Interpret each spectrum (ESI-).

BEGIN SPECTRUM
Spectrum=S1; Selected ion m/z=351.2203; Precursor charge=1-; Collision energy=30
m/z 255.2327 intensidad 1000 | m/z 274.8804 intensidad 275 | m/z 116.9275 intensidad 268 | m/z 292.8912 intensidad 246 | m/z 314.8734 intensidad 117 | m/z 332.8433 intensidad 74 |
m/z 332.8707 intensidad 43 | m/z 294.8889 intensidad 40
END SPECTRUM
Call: No annotation. RT = 20.9 min

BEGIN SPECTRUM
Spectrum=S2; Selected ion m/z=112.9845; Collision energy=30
m/z 68.9947 intensidad 1000 [CF3- loss of CO2] | m/z 112.9845 intensidad 116 [C2F3O2- precursor]
END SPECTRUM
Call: Likely Trifluoroacetic acid, O=C(O)C(F)(F)F (C2HF3O2, [M-H]-). Class: Carboxylic acids and derivatives. This scan alone may not settle the call. RT = 22.2 min.
Candidates for C2HF3O2 [M-H]-, with the chance of each: Trifluoroacetic acid, O=C(O)C(F)(F)F, p=77%; not listed, p=23%

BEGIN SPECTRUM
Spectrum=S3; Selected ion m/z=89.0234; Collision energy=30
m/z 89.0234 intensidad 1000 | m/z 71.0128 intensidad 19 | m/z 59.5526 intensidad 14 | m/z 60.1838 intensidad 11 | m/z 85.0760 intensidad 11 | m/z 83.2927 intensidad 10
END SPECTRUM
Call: Ion C3H5O3-, likely [M-H]- of C3H6O3; structure open. RT = 21.1 min

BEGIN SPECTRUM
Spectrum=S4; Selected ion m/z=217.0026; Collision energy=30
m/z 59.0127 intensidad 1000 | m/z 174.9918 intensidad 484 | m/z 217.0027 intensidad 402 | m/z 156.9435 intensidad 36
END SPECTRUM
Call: Precursor loses C2H2O to 174.9918. Formula candidates: C4H11O6P2- 0.60; C5H5N4O4S- 0.17. The first would be C4H12O6P2 as [M-H]-. Under C4H11O6P2-: assigned ions: 174.9918 C2H9O5P2-, 59.0127 C2H3O2-. RT = 20.5 min

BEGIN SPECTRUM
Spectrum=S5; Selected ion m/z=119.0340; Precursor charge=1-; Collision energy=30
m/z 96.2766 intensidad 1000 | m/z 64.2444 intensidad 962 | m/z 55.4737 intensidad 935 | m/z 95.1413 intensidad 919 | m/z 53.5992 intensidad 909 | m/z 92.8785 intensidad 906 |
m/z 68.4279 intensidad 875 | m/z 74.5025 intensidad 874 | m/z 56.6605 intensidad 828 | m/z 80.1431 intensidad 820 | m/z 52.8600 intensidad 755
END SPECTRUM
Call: Best ion formula, uncertain: C4H7O4-. Another ion of the same compound would help confirm this. Some main peaks are unassigned, so the spectrum may be mixed. RT = 17.7 min

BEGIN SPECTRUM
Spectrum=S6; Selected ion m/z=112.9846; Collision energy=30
m/z 68.9946 intensidad 1000 [CF3- loss of CO2] | m/z 112.9845 intensidad 95 [C2F3O2- precursor] | m/z 95.6950 intensidad 37 | m/z 55.5172 intensidad 35 | m/z 100.8366 intensidad 33 | m/z 51.1772 intensidad 33 |
m/z 97.7962 intensidad 31 | m/z 58.4063 intensidad 31 | m/z 51.2840 intensidad 30
END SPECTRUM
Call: Likely Trifluoroacetic acid, O=C(O)C(F)(F)F (C2HF3O2, [M-H]-). This scan alone may not settle the call. RT = 22.6 min.
Candidates for C2HF3O2 [M-H]-, with the chance of each: Trifluoroacetic acid, O=C(O)C(F)(F)F, p=77%; not listed, p=23%

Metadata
Organism or sample type: Mus musculus
MS platform: Thermo Q Exactive HF-X Orbitrap
Preparation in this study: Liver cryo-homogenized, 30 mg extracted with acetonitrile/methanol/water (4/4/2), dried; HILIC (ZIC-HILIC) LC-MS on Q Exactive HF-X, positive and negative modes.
Treatment: fed (control)
Genotype: wild type
Method: HILIC negative mode
Material: Liver
Extract: acetonitrile/methanol/water 4/4/2
Title: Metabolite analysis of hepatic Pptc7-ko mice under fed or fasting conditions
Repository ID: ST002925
